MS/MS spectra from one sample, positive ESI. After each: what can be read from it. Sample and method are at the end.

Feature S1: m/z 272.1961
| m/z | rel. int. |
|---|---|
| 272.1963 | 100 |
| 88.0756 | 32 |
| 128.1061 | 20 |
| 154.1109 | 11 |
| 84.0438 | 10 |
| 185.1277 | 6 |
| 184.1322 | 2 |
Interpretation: Tentative composition C13H26N3O3+. This scan alone may not settle the call. Confidence 0.68. RT = 997 s.
Assigned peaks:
- m/z 272.1963 C13H26N3O3+ precursor
- m/z 185.1277 C9H17N2O2+ loss of C4H9NO
- m/z 184.1322 C10H18NO2+ loss of C3H8N2O
- m/z 128.1061 C7H14NO+
- m/z 88.0756 C4H10NO+
- m/z 84.0438 C4H6NO+

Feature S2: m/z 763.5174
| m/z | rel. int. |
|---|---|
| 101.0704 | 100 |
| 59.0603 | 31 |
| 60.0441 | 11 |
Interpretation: Fragments with one fitting formula: 101.0704 C4H9N2O+, 60.0441 C2H6NO+, 59.0603 C2H7N2+. RT = 1002 s

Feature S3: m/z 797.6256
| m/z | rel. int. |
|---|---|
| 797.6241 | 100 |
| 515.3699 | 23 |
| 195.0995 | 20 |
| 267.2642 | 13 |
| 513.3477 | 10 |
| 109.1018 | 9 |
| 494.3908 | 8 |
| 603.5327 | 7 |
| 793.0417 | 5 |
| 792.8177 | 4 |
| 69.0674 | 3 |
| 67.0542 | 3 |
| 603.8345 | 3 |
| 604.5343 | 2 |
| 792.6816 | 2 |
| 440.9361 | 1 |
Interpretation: Tentative composition C48H86NaO7+. RT = 1012 s.
Assigned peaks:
- m/z 797.6241 C48H86NaO7+ precursor
- m/z 515.3699 C30H52NaO5+
- m/z 195.0995 C9H16NaO3+
- m/z 109.1018 C8H13+
- m/z 67.0542 C5H7+

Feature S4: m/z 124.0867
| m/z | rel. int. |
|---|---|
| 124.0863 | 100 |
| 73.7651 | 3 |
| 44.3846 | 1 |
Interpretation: The ion is C6H10N3+. This scan alone may not settle the call. RT = 1018 s

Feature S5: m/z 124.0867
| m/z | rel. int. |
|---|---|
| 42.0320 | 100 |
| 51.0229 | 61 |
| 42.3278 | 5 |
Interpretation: The ion is C6H10N3+. This scan alone may not settle the call. Much of the strong signal is not assigned to this ion. RT = 1018 s

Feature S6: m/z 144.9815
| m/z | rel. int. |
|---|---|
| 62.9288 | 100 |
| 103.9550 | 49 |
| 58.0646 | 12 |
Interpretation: Tentative composition C2H7ClO3P+. Much of the strong signal is not assigned to this ion. RT = 1023 s

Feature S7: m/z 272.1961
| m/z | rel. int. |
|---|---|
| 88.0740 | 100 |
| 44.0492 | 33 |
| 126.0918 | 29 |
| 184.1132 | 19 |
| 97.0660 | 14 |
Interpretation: Tentative composition C13H26N3O3+. This scan alone may not settle the call. Much of the strong signal is not assigned to this ion. RT = 1025 s

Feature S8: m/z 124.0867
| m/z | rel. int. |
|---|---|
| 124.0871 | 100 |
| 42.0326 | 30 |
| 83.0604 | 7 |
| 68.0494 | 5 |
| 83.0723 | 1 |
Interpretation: Best structure, with high confidence: 3,3'-Iminobispropanenitrile, N#CCCNCCC#N (C6H9N3, [M+H]+). RT = 1026 s

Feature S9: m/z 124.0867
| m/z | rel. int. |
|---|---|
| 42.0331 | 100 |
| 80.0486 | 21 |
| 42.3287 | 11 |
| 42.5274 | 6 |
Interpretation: The ion is C6H10N3+. Confidence 0.98. RT = 1029 s.
Assigned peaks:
- m/z 80.0486 C5H6N+ loss of CH4N2
- m/z 42.0331 C2H4N+ loss of C4H6N2

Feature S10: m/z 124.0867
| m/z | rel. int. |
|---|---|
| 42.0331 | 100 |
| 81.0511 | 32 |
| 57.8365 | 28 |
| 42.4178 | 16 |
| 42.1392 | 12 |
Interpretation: Ion C6H10N3+, likely [M+H]+ of C6H9N3; structure open. Confidence 0.78. RT = 1036 s.
Assigned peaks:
- m/z 42.0331 C2H4N+ loss of C4H6N2
Ranked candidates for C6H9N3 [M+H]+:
- benzene-1,3,5-triamine, Nc1cc(N)cc(N)c1 (0.34)
- benzene-1,2,4-triamine, Nc1ccc(N)c(N)c1 (0.07)
- 2-amino-4,6-dimethylpyrimidine, Cc1cc(C)nc(N)n1 (0.04)
- other (0.55)

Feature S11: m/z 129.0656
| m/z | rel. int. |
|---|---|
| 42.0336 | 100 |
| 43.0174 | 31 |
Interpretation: Tentative composition C5H9N2O2+. Confidence 0.73. RT = 1039 s.
Assigned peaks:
- m/z 43.0174 C2H3O+ loss of C3H6N2O
- m/z 42.0336 C2H4N+ loss of C3H5NO2

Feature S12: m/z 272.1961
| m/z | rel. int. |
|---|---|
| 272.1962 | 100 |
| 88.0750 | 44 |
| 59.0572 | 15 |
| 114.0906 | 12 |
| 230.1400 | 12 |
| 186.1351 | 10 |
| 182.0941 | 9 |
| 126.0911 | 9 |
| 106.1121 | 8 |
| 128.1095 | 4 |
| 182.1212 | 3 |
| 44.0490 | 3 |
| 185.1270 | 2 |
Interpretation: Fragments with one fitting formula: 126.0911 C7H12NO+, 114.0906 C6H12NO+, 88.0750 C4H10NO+, 44.0490 C2H6N+. RT = 1046 s

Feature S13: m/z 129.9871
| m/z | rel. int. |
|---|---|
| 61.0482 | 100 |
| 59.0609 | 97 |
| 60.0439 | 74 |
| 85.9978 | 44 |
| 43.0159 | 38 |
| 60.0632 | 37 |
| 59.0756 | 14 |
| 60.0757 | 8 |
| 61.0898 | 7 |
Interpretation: Losses from the precursor: CO2 to 85.9978. RT = 1053 s

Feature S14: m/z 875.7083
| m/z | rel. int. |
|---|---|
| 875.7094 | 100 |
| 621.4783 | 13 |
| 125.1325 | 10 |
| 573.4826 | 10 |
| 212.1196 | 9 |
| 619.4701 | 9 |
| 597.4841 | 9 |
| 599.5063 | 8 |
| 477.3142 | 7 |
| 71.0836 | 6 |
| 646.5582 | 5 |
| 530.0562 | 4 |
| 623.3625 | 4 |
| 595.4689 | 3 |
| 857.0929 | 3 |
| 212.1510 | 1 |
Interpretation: Tentative composition C55H96NaO6+. RT = 1056 s

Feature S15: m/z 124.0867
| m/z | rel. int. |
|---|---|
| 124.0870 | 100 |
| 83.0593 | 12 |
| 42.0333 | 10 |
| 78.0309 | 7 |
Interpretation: Tentative composition C6H10N3+. Confidence 0.83. RT = 1057 s.
Assigned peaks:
- m/z 124.0870 C6H10N3+ precursor
- m/z 83.0593 C4H7N2+ loss of C2H3N
- m/z 42.0333 C2H4N+ loss of C4H6N2

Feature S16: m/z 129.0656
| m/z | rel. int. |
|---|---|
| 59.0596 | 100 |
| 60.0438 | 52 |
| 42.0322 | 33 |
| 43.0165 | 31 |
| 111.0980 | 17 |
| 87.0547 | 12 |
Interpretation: Ion C5H9N2O2+, likely [M+H]+ of C5H8N2O2; structure open. This scan alone may not settle the call. Confidence 0.82. RT = 1057 s.
Assigned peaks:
- m/z 87.0547 C3H7N2O+ loss of C2H2O
- m/z 60.0438 C2H6NO+ loss of C3H3NO
- m/z 59.0596 C2H7N2+ loss of C3H2O2

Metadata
Sample origin: Aspergillus section Flavi
Mass spectrometer: Agilent Quadrupole Time-of-Flight LC/MS
Study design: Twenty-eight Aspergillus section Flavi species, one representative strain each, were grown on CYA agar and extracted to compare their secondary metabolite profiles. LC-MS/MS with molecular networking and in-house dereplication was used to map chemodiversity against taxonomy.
Material: agar culture plugs
Extract: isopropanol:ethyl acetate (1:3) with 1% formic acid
Medium: Czapek yeast agar (CYA)
Time: 7 days
Dataset: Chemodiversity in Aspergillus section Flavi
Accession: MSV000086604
